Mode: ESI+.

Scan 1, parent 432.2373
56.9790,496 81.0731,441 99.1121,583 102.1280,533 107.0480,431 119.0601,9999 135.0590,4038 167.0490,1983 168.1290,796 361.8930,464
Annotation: Not annotated. Retention 2655 s.

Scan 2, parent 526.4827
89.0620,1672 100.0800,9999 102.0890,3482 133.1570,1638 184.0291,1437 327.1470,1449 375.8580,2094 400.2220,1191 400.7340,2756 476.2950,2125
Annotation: Ion formula probably C32H64NO4+. Much of the strong signal is not assigned to this ion. Retention 2655 s.

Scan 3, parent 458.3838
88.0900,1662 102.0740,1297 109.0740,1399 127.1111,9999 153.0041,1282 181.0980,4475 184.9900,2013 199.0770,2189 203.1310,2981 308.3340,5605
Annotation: Ion formula probably C26H52NO5+. Retention 2654 s.

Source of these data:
Sample origin: Homo sapiens
MS platform: Orbitrap Eclipse
Study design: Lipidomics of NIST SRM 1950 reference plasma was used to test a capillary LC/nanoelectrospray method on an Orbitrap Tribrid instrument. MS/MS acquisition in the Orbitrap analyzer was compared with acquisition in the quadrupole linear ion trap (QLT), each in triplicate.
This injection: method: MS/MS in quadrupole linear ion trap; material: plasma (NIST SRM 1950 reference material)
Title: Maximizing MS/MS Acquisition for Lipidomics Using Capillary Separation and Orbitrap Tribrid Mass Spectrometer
Tags: lipidomics, nanoLC, tribrid instrument
